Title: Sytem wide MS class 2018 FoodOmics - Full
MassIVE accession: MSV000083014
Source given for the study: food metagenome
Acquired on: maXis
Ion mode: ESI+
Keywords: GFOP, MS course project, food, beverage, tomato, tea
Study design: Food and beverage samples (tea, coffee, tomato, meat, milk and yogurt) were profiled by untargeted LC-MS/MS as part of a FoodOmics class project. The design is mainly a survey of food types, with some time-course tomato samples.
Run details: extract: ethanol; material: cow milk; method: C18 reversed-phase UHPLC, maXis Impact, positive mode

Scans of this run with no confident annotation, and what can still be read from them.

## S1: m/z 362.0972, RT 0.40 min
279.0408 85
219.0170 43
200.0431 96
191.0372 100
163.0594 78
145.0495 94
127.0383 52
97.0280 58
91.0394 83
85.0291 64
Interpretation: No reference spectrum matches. No confident formula. Losses from the precursor: C6H10O5 to 200.0431. Low-mass fragments fit 91.0394 C3H7O3+, 85.0291 C4H5O2+.

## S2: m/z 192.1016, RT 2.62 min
192.1019 100 precursor
181.0724 22
174.0897 5
150.0915 45 C9H12NO+
135.0418 13
134.0592 40 C8H8NO+
122.0601 14 C7H8NO+
108.0794 23
107.0479 12
106.0674 8
Interpretation: Composition C11H14NO2+; not identified further. This scan alone may not settle the call. Estimated probability 0.98.

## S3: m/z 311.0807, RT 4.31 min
311.0807 20 precursor
245.1029 13 C12H13N4O2+
218.0226 10 C6H8N3O4S+
173.0583 7
156.0764 100 C6H10N3O2+
156.0109 38 C6H6NO2S+
155.0683 8
154.0604 12 C6H8N3O2+
108.0442 38 C6H6NO+
92.0498 9 C6H6N+
Interpretation: Likely Sulfadimethoxine, COc1cc(NS(=O)(=O)c2ccc(N)cc2)nc(OC)n1 (C12H14N4O4S, [M+H]+). Class: Benzene and substituted derivatives. Estimated probability 0.79.
Chance of each structure for C12H14N4O4S [M+H]+: 79% Sulfadimethoxine, COc1cc(NS(=O)(=O)c2ccc(N)cc2)nc(OC)n1 | 9% sulphamoprine, COc1cc(OC)nc(NS(=O)(=O)c2ccc(N)cc2)n1 | 5% Sulfadoxine, COc1ncnc(NS(=O)(=O)c2ccc(N)cc2)c1OC | 7% other

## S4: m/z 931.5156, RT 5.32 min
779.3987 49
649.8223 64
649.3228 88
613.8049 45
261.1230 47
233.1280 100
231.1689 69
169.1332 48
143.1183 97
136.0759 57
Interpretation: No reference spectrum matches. No confident formula. Low-mass fragments fit 143.1183 C7H15N2O+, 136.0759 C8H10NO+. Commonly read as 136.0759 (tyrosine immonium), though other structures fit.

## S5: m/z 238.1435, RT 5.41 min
238.1473 11
179.1257 5
178.1220 100 C11H16NO+
150.1261 6
149.0804 9
148.0757 30 C9H10NO+
136.1116 37 C9H14N+
121.0891 6
119.0845 7
109.0657 13 C7H9O+
Interpretation: Ion C13H20NO3+, likely [M+H]+ of C13H19NO3; structure open. Estimated probability 0.85.

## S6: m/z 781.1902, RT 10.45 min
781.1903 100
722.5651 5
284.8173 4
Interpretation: Reads as siloxane background ion. This scan alone may not settle the call. Estimated probability 0.93.

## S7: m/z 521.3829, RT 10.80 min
521.3832 100 precursor
433.3330 9 C27H45O4+
411.3486 25 C25H47O4+
383.3145 8
355.2809 10 C19H40NaO4+
293.1723 6 C15H26NaO4+
271.1912 8 C15H27O4+
265.1413 7 C13H22NaO4+
243.1597 17 C13H23O4+
127.1125 6 C8H15O+
Interpretation: Tentative composition C29H54NaO6+.

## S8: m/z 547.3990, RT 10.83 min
547.3989 100 precursor
545.4554 6
545.4016 5
437.3637 11 C27H49O4+
299.2225 10 C17H31O4+
265.1447 8 C15H21O4+
243.1614 9
Interpretation: Tentative composition C31H56NaO6+.

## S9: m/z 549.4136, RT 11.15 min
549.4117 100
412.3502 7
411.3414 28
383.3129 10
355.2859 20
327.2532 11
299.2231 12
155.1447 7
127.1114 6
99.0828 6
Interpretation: Composition C31H58NaO6+; not identified further. This ion alone may not settle the call.

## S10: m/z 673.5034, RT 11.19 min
673.5012 100 precursor
671.5436 8
671.4920 6
585.4513 6
550.4156 8
549.4139 38
445.2980 5
321.2467 5
319.2234 13 C18H32NaO3+
184.0709 5
Interpretation: Tentative composition C39H70NaO7+.

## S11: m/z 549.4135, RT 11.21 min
549.4133 100 precursor
440.3813 7
439.3778 18
433.3294 5 C25H46NaO4+
411.3474 7 C25H47O4+
355.2856 6 C21H39O4+
321.2039 6 C17H30NaO4+
299.2236 10
271.1885 6 C13H28NaO4+
155.1421 5 C10H19O+
Interpretation: Tentative composition C31H58NaO6+.

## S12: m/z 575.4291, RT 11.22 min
575.4279 100 precursor
465.3897 3 C27H54NaO4+
459.3426 4 C27H48NaO4+
438.3640 10
437.3630 22 C27H49O4+
293.1749 5 C17H25O4+
271.1902 25 C15H27O4+
99.0814 5 C6H11O+
Interpretation: Tentative composition C33H60NaO6+.

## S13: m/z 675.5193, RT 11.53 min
675.5178 100 precursor
673.4976 5
588.4712 5
587.4653 10
448.3138 3
447.3098 10 C25H44NaO5+
355.2842 5 C21H39O4+
322.2368 2
321.2435 14 C20H33O3+
293.2116 6 C18H29O3+
Interpretation: Tentative composition C39H72NaO7+. Class: Glycerolipids. Estimated probability 0.66.

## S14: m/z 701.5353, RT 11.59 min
701.5346 100 precursor
699.5181 12
613.4831 9
577.4466 3
419.2771 4
409.3281 4 C23H46NaO4+
319.2236 5 C18H32NaO3+
317.8764 3
293.2071 16 C16H30NaO3+
135.1143 4
Interpretation: Tentative composition C41H74NaO7+.

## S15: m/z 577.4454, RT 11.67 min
577.4448 100 precursor
461.3597 6 C27H50NaO4+
440.3822 5
439.3787 13 C27H51O4+
411.3453 7
405.3010 4
383.3181 7
349.2360 4 C19H34NaO4+
327.2535 11 C19H35O4+
299.2218 10 C17H31O4+
Interpretation: Tentative composition C33H62NaO6+.

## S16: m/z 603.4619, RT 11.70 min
603.4615 100 precursor
487.3690 5
465.3915 9
459.3451 5 C27H48NaO4+
438.3664 3
437.3647 8 C27H49O4+
409.3310 2
321.2030 6 C17H30NaO4+
300.2237 3
299.2225 11 C17H31O4+
Interpretation: Tentative composition C35H64NaO6+.

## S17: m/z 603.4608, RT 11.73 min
603.4617 100 precursor
493.4269 10 C31H57O4+
487.3759 4 C29H52NaO4+
465.3933 10
437.3657 7
327.2594 4
321.2057 9 C19H29O4+
299.2238 18
127.1128 5
Interpretation: Composition C35H64NaO6+; not identified further. Class: Glycerolipids. This scan alone may not settle the call. Estimated probability 0.97.

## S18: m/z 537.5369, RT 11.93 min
537.5368 2 precursor
300.3089 4
299.3065 19 C18H39N2O+
284.2906 2
283.2830 23
282.2797 100 C18H36NO+
281.2971 15
Interpretation: [M+H]+ of C34H68N2O2; a weak lead is N-[2-(hexadecanoylamino)ethyl]hexadecanamide, CCCCCCCCCCCCCCCC(=O)NCCNC(=O)CCCCCCCCCCCCCCC or something close to it. Class: Fatty Acyls. Estimated probability 0.68.
Chance of each structure for C34H68N2O2 [M+H]+: 68% N-[2-(hexadecanoylamino)ethyl]hexadecanamide, CCCCCCCCCCCCCCCC(=O)NCCNC(=O)CCCCCCCCCCCCCCC | 32% other

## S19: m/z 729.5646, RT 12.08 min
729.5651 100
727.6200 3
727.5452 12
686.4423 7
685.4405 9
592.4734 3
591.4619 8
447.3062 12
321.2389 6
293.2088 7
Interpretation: Tentative composition C43H78NaO7+. This scan alone may not settle the call.

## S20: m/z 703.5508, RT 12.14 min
703.5491 100 precursor
701.5297 5
615.4908 5
447.3085 8 C25H44NaO5+
419.2762 7 C23H40NaO5+
411.3526 2
383.3155 5 C23H43O4+
323.2494 4
321.2413 15
293.2068 7 C16H30NaO3+
Interpretation: Tentative composition C41H76NaO7+.

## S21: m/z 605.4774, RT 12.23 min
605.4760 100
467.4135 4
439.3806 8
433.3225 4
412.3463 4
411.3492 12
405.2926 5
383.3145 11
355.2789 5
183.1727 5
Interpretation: Composition C35H66NaO6+; not identified further. This scan alone may not settle the call.

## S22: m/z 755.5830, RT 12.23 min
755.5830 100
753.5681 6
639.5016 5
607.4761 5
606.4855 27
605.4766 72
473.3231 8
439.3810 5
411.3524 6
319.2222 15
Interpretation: Tentative composition C45H80NaO7+.

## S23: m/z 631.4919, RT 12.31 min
631.4936 100 precursor
515.4149 6
494.4209 4
493.4256 7 C31H57O4+
465.3980 5
459.3460 3 C27H48NaO4+
438.3680 3
437.3659 8
349.2358 11
327.2531 11 C19H35O4+
Interpretation: Tentative composition C37H68NaO6+.

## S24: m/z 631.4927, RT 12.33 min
631.4925 100 precursor
516.4147 4
515.4044 6 C31H56NaO4+
494.4296 3
493.4260 10 C31H57O4+
437.3645 6 C27H49O4+
381.2997 3
349.2376 6 C21H33O4+
327.2542 10 C19H35O4+
155.1442 3
Interpretation: Tentative composition C37H68NaO6+.

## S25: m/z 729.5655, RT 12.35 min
729.5659 100 precursor
727.5489 3
685.4387 4
658.5144 7
641.5097 6
605.4771 9
449.3248 3
411.3462 3
321.2418 9
319.2271 11 C20H31O3+
Interpretation: Tentative composition C43H78NaO7+.

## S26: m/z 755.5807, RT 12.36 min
755.5806 65 precursor
631.4822 11
606.4787 27
605.4758 100
437.3550 5
319.2251 13
173.0785 7 C6H14NaO4+
170.0290 5
Interpretation: Tentative composition C45H80NaO7+.

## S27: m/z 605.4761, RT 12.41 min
605.4772 100 precursor
517.4227 6
496.4474 6
495.4444 14
383.3167 5 C23H43O4+
377.2672 3 C21H38NaO4+
355.2873 7
349.2355 5 C19H34NaO4+
327.2548 9 C19H35O4+
299.2218 4 C17H31O4+
Interpretation: Composition C35H66NaO6+; not identified further. Class: Glycerolipids. Estimated probability 0.98.

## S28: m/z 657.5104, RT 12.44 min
657.5084 100 precursor
591.4905 11
569.4540 6
548.4817 5 C35H64O4+•
547.4768 11
375.2498 5 C21H36NaO4+
353.2682 10
Interpretation: Composition C39H70NaO6+; not identified further. Class: Glycerolipids. This scan alone may not settle the call. Estimated probability 0.91.

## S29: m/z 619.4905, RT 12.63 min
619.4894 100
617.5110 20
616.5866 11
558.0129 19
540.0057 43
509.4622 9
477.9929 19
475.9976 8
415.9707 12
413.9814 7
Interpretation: Composition C36H68NaO6+; not identified further. This scan alone may not settle the call. Some main peaks are unassigned, so the spectrum may be mixed.

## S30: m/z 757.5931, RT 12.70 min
757.5970 100 precursor
755.5777 17
641.5159 8
619.5016 8
618.5156 22
592.5012 6
591.5004 8 C37H67O5+
475.3413 11
321.2420 15 C20H33O3+
293.2061 6
Interpretation: Tentative composition C45H82NaO7+.

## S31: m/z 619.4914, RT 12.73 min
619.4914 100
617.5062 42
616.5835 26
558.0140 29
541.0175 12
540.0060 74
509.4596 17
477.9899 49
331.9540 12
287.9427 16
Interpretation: Composition C36H68NaO6+; not identified further. This scan alone may not settle the call. Some main peaks are unassigned, so the spectrum may be mixed.

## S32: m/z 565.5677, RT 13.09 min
565.5706 10 precursor
328.3414 9
327.3369 28 C20H43N2O+
311.3130 20
310.3103 95 C20H40NO+
309.3257 14 C20H41N2+
299.3057 20 C18H39N2O+
283.2831 19
282.2791 100 C18H36NO+
281.2921 10
Interpretation: Likely N-[2-(hexadecanoylamino)ethyl]octadecanamide, CCCCCCCCCCCCCCCCCC(=O)NCCNC(=O)CCCCCCCCCCCCCCC or a close isomer (C36H72N2O2, [M+H]+). Class: Fatty Acyls. Estimated probability 0.73.
Chance of each structure for C36H72N2O2 [M+H]+: 73% N-[2-(hexadecanoylamino)ethyl]octadecanamide, CCCCCCCCCCCCCCCCCC(=O)NCCNC(=O)CCCCCCCCCCCCCCC | 27% other

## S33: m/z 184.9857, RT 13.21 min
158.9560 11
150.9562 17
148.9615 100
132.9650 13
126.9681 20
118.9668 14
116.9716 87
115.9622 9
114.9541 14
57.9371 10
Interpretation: Reads as inorganic or metal-containing ion. Estimated probability 0.80.
